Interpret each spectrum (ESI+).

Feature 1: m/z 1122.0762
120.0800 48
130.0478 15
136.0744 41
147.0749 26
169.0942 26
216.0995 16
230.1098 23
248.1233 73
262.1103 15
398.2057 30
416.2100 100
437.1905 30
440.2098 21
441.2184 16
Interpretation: Low-mass fragments fit 147.0749 C5H11N2O3+, 120.0800 C8H10N+. Retention 343 s.

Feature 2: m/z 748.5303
133.1015 5 C10H13+
135.1165 3
147.0466 8
148.0453 3
184.0725 100
185.0749 8
189.0895 3
307.2931 4
359.2574 15 C23H35O3+
360.2637 3
361.2718 11 C23H37O3+
390.2806 4
604.5358 7
605.5587 6
Interpretation: Ion formula probably C43H75NO7P+. Retention 535 s.

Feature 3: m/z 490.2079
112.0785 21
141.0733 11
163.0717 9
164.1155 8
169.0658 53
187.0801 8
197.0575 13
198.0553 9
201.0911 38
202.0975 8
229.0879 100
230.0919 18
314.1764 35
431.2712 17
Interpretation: Ion formula probably C25H32NO9+. This scan alone may not settle the call. Retention 264 s.

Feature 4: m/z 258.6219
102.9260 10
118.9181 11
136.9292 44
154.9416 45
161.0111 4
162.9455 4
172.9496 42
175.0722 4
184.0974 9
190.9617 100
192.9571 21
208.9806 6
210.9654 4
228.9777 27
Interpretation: Reads as inorganic or metal-containing ion. Retention 374 s.

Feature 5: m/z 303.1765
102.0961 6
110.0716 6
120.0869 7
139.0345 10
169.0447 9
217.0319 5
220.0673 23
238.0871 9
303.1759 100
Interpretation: Ion formula probably C14H24N4NaO2+. This scan alone may not settle the call. Retention 183 s.

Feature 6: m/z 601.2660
255.1135 88 C20H15+
256.1165 20
267.1175 9
283.0976 13
284.1278 8 C17H18NO3+
285.1236 51
299.1389 26
300.1425 26 C14H22NO6+
301.1180 100 C16H17N2O4+
302.1244 14
302.1596 7 C14H24NO6+
333.1233 7
411.1607 13
601.2693 11 C33H37N4O7+ precursor
Interpretation: Ion C33H37N4O7+, likely [M+H]+ of C33H36N4O7; structure open. Retention 227 s.

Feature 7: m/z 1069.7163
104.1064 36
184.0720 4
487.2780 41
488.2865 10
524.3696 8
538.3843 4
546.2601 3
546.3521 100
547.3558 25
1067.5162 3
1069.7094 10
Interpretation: Ion formula C52H108N2NaO14P2+; adduct and structure open. Much of the strong signal is not assigned to this ion. Retention 436 s.

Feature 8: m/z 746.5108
120.9660 51
164.0070 100
184.0732 68
279.2681 39 C19H35O+
385.2680 14 C18H42O6P+
417.2305 18
463.2155 26
583.5093 12
603.5157 12
604.5387 13
605.4857 37
703.4656 100 C41H68O7P+ (loss of C2H5N)
704.4715 47
746.5132 45 C43H73NO7P+ precursor
Interpretation: Ion formula probably C43H73NO7P+. This scan alone may not settle the call. Retention 727 s.

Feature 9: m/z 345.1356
165.0693 27 C13H9+ (loss of C6H13ClN2O2)
166.0762 71
167.0774 6
193.0769 4
201.0455 100 C13H10Cl+ (loss of C6H12N2O2)
202.0485 13
203.0430 29
Interpretation: Likely De(carboxymethoxy) cetirizine acetic acid, O=C(O)CN1CCN(C(c2ccccc2)c2ccc(Cl)cc2)CC1 (C19H21ClN2O2, [M+H]+). Retention 272 s.
Possible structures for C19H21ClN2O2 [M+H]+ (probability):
- De(carboxymethoxy) cetirizine acetic acid, O=C(O)CN1CCN(C(c2ccccc2)c2ccc(Cl)cc2)CC1: 0.78
- other: 0.22

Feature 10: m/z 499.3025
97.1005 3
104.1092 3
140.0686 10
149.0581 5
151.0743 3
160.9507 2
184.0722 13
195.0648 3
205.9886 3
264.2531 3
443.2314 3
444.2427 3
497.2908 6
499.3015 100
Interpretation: Low-mass fragments fit 97.1005 C7H13+. Retention 507 s.

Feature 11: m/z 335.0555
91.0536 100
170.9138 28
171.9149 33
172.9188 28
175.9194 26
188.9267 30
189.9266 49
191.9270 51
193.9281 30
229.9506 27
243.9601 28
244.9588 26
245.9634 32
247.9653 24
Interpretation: Reads as inorganic or metal-containing ion. Retention 161 s.

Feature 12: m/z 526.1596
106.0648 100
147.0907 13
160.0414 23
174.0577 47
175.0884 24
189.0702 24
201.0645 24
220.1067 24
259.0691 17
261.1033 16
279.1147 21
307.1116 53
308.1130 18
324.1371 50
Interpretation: Low-mass fragments fit 147.0907 C9H11N2+, 106.0648 C7H8N+. Retention 167 s.

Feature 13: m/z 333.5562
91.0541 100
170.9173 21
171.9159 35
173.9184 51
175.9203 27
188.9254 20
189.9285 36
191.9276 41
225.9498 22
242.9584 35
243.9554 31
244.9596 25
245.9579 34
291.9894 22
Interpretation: Reads as inorganic or metal-containing ion. Retention 164 s.

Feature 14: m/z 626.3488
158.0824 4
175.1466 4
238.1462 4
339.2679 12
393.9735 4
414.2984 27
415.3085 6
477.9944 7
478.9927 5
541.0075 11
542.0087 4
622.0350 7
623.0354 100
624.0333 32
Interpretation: Ion C32H52NO11+, likely [M+H]+ of C32H51NO11; structure open. Much of the strong signal is not assigned to this ion. Retention 262 s.

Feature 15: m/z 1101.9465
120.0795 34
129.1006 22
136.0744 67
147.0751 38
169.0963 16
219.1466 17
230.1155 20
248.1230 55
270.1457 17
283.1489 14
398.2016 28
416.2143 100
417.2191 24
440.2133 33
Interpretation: Low-mass fragments fit 147.0751 C5H11N2O3+. Retention 372 s.

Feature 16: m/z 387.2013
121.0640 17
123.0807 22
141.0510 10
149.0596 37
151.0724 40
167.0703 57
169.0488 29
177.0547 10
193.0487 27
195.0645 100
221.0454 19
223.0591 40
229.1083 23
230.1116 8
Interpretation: Low-mass fragments fit 123.0807 C8H11O+. Tentative formulas, best first: C20H27N4O4+ 0.26. Retention 317 s.

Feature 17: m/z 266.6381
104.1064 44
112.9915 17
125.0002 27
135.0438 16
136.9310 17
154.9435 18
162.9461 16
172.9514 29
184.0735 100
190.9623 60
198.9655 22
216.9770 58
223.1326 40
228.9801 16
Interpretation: Unassigned. Retention 367 s.

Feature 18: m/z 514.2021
91.0544 17 C7H7+ benzyl/tropylium
114.0537 6 C5H8NO2+
132.0643 33 C5H10NO3+
133.0677 4
160.0599 100 C6H10NO4+
161.0627 5
188.0565 3
261.1077 39 C10H17N2O6+
262.1108 4
280.1169 34 C14H18NO5+
281.1209 7
Interpretation: Likely O=C(O)CN(CCN(CC(=O)O)CC(=O)O)CCN(CC(=O)O)C(COCc1ccccc1)C(=O)O (C22H31N3O11, [M+H]+). Retention 158 s.
Possible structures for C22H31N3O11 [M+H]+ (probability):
- O=C(O)CN(CCN(CC(=O)O)CC(=O)O)CCN(CC(=O)O)C(COCc1ccccc1)C(=O)O: 0.73
- other: 0.27

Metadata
Sample origin: Homo sapiens
Mass spectrometer: maXis
Study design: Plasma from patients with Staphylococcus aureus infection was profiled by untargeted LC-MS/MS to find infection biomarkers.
Sample: material: plasma
Data set: S aureus infection biomarkers
